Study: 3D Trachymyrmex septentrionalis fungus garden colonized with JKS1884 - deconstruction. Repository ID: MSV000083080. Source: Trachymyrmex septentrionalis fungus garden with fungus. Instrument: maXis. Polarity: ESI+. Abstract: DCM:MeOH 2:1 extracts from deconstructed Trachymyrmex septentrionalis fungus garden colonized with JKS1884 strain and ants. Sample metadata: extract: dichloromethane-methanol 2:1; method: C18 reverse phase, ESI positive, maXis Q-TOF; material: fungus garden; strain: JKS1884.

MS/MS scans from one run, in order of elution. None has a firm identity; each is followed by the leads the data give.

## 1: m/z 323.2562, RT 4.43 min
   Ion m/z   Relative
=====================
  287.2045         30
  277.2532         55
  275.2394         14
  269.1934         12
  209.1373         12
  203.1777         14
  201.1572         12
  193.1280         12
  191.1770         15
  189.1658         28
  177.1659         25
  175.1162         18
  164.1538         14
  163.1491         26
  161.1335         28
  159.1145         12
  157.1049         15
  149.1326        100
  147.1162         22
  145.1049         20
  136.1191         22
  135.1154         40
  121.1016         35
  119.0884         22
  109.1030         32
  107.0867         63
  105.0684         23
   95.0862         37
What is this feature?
Ion formula C20H35O3+; adduct and structure open. This scan alone may not settle the call.

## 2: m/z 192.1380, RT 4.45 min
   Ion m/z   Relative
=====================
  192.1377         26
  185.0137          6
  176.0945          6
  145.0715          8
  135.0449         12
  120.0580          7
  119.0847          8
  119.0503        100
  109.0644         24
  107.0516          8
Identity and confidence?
Ion formula C12H18NO+; adduct and structure open. Class: Benzene and substituted derivatives. This scan alone may not settle the call.
Assigned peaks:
  192.1377: precursor
  119.0503: C8H7O+
  109.0644: C7H9O+

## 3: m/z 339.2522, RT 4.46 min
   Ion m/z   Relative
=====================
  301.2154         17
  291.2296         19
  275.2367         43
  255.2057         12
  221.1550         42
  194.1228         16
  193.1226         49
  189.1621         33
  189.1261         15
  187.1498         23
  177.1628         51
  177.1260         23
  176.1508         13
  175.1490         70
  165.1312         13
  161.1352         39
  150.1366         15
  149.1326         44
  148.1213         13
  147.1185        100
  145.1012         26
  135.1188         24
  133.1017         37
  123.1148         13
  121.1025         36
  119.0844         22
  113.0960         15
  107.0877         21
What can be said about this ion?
Ion formula C20H35O4+; adduct and structure open. Another ion of the same compound would help confirm this.

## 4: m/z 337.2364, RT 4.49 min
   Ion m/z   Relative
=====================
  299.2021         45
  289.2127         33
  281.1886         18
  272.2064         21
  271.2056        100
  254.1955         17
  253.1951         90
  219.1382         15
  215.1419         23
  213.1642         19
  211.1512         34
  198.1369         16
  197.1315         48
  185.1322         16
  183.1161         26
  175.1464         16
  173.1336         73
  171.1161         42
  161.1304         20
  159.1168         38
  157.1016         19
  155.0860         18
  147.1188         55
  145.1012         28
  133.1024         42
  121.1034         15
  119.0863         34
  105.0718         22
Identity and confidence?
C20H33O4+; most likely C20H32O4 as [M+H]+. No structure assigned.

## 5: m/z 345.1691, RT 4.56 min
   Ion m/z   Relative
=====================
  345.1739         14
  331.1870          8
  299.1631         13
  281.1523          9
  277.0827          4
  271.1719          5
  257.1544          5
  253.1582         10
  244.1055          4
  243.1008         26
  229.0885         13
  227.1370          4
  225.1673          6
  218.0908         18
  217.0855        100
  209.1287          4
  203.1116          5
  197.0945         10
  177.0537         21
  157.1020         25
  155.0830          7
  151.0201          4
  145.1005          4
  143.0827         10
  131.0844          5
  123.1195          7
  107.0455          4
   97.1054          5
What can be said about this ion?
Ion formula C20H25O5+; adduct and structure open. This scan alone may not settle the call.
Assigned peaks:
  345.1739: precursor
  299.1631: C19H23O3+
  257.1544: C17H21O2+
  253.1582: C18H21O+
  243.1008: C15H15O3+
  217.0855: C13H13O3+
  157.1020: C12H13+
  145.1005: C11H13+

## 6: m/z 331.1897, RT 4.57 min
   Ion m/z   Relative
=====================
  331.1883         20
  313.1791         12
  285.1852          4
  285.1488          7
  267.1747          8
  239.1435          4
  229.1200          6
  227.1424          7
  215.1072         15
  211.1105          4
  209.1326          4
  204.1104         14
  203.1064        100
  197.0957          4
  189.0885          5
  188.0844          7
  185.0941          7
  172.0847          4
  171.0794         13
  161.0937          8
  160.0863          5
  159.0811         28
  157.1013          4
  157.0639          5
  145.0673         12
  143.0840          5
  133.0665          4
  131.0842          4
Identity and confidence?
[M+H]+ of C20H26O4; probably 15-Hydroxy-7-oxodehydroabietic acid, CC(C)(O)c1ccc2c(c1)C(=O)CC1C(C)(C(=O)O)CCCC21C or a near isomer. Class: Prenol lipids.
Chance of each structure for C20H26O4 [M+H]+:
  15-Hydroxy-7-oxodehydroabietic acid, CC(C)(O)c1ccc2c(c1)C(=O)CC1C(C)(C(=O)O)CCCC21C 0.32
  something else 0.68
Assigned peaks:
  331.1883: precursor
  313.1791: C20H25O3+
  285.1488: C18H21O3+
  267.1747: C19H23O+
  239.1435: C17H19O+
  227.1424: C16H19O+
  215.1072: C14H15O2+
  203.1064: C13H15O2+
  159.0811: C11H11O+

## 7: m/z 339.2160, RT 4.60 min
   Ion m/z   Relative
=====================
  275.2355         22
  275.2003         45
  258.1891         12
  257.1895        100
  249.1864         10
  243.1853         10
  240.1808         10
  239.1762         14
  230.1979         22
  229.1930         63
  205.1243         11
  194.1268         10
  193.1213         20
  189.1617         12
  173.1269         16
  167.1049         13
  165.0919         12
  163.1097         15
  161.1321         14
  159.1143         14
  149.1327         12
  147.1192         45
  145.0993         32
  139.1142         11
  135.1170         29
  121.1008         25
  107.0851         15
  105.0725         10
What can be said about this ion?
Ion formula C19H31O5+; adduct and structure open. This scan alone may not settle the call.

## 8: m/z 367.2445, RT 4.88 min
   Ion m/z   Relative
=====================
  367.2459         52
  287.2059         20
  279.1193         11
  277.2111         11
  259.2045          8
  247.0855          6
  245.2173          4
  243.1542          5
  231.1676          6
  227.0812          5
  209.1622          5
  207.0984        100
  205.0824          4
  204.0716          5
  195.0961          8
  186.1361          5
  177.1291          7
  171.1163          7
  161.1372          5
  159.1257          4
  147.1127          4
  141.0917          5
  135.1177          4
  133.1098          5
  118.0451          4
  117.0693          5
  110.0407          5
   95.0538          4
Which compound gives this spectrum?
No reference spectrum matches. Formula: undetermined. Fragments with one fitting formula: 171.1163 C13H15+, 117.0693 C9H9+.

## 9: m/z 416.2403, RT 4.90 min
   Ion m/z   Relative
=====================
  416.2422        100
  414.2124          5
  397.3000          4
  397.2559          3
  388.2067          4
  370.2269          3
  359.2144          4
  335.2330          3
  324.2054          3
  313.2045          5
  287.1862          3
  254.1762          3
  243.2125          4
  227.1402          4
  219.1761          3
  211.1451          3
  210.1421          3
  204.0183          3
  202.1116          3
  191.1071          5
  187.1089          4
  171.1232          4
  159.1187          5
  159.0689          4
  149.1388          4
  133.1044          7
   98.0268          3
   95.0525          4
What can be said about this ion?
Ion formula C22H35NNaO5+; adduct and structure open. Another ion of the same compound would help confirm this.

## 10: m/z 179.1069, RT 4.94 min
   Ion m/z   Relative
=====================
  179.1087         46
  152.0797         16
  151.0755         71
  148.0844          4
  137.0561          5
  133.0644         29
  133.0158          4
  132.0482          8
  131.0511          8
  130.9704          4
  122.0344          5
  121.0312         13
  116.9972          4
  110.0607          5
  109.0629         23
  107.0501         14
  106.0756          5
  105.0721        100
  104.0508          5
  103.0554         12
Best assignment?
Ion formula probably C11H15O2+. Possibly formed in the source.

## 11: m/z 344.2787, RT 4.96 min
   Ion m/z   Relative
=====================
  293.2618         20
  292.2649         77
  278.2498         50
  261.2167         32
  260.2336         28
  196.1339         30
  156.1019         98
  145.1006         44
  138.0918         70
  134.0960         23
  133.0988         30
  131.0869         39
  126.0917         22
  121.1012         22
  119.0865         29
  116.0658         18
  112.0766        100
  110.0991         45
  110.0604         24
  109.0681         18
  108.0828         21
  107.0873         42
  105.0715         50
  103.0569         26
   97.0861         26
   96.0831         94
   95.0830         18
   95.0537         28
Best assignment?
Ion formula C19H38NO4+; adduct and structure open. This scan alone may not settle the call.

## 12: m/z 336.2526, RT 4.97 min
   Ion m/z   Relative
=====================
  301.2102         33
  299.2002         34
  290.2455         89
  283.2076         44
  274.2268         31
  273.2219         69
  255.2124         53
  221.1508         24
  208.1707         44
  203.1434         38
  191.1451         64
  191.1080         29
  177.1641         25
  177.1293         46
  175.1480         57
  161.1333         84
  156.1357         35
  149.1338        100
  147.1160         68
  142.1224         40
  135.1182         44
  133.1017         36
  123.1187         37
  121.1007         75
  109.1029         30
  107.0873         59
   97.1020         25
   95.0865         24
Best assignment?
Ion formula probably C20H34NO3+. Another ion of the same compound would help confirm this.

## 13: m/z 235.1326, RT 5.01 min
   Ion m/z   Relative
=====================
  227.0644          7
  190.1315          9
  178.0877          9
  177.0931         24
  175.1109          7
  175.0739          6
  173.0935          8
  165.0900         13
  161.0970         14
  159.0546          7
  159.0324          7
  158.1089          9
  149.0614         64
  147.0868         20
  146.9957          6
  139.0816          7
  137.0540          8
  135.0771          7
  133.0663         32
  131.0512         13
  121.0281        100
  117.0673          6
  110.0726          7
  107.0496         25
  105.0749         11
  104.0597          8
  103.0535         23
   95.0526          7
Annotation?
C14H19O3+; most likely C14H18O3 as [M+H]+. No structure assigned.

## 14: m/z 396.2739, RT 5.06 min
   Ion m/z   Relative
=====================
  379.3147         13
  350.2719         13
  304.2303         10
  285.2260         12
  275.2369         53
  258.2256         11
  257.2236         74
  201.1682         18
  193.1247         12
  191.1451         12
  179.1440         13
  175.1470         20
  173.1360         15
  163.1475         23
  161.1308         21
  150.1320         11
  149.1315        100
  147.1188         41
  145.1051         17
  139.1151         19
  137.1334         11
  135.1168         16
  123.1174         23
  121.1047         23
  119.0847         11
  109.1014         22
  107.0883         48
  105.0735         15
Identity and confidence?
Ion formula C22H38NO5+; adduct and structure open. This scan alone may not settle the call. Much of the strong signal is not assigned to this ion.

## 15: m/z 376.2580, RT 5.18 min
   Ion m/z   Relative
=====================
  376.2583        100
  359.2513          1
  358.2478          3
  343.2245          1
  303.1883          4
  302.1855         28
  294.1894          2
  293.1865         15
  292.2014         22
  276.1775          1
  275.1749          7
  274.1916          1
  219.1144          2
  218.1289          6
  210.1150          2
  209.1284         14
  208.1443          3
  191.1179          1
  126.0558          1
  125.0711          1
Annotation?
[M+H]+ of C21H33N3O3, probably CC(C)(C)C(=O)Nc1cc(NC(=O)C(C)(C)C)cc(NC(=O)C(C)(C)C)c1. Class: Benzene and substituted derivatives.
Chance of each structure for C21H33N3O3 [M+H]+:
  CC(C)(C)C(=O)Nc1cc(NC(=O)C(C)(C)C)cc(NC(=O)C(C)(C)C)c1 0.71
  something else 0.29
Assigned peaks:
  376.2583: precursor
  358.2478: C21H32N3O2+
  302.1855: C17H24N3O2+
  293.1865: C16H25N2O3+
  292.2014: C16H26N3O2+ (piece *Nc1cc(NC(=O)C(C)(C)C)cc(NC(=O)C(C)(C)C)c1)
  275.1749: C16H23N2O2+ (piece *c1cc(NC(=O)C(C)(C)C)cc(NC(=O)C(C)(C)C)c1)
  274.1916: C16H24N3O+
  219.1144: C12H15N2O2+
  218.1289: C12H16N3O+
  209.1284: C11H17N2O2+
  208.1443: C11H18N3O+
  126.0558: C6H8NO2+
  125.0711: C6H9N2O+

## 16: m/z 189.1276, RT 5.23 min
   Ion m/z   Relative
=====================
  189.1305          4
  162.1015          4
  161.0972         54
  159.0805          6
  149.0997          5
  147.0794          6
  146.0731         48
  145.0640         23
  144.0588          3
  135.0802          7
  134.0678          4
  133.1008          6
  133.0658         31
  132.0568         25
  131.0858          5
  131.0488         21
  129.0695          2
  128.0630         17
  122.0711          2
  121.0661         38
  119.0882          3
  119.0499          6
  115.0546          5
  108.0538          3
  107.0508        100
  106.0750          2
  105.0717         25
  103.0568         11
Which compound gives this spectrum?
Ion formula probably C13H17O+. This spectrum alone may not be enough to confirm it.
Assigned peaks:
  161.0972: C11H13O+
  159.0805: C11H11O+
  146.0731: C10H10O+•
  135.0802: C9H11O+
  133.1008: C10H13+
  133.0658: C9H9O+
  132.0568: C9H8O+•
  131.0858: C10H11+
  131.0488: C9H7O+
  128.0630: C10H8+•
  119.0499: C8H7O+
  115.0546: C9H7+

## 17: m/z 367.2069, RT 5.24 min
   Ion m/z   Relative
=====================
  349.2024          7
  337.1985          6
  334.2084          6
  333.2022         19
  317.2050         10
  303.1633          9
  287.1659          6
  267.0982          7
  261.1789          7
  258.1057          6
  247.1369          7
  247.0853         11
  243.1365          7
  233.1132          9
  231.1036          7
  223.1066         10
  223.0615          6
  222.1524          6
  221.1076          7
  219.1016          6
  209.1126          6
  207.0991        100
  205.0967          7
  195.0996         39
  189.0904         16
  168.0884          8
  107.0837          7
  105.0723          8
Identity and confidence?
Ion formula probably C18H32NaO6+. This scan alone may not settle the call.
Assigned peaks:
  337.1985: C17H30NaO5+
  207.0991: C10H16NaO3+
  195.0996: C9H16NaO3+
  189.0904: C12H13O2+

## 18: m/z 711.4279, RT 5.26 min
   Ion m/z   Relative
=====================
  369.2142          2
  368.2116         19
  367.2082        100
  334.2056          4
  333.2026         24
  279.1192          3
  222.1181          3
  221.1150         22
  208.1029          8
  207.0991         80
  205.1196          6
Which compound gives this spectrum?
Ion formula probably C36H64NaO12+.
Assigned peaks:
  333.2026: C18H30NaO4+
  221.1150: C11H18NaO3+
  207.0991: C10H16NaO3+
  205.1196: C11H18NaO2+

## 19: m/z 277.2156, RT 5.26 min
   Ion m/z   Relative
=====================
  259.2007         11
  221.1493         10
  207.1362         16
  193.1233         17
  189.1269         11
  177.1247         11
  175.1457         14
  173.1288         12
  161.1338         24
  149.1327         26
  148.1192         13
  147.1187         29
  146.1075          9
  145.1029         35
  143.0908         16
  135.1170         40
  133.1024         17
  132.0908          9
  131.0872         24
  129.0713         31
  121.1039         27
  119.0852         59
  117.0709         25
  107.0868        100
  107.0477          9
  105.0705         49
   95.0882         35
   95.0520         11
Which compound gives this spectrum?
Ion formula C18H29O2+; adduct and structure open.
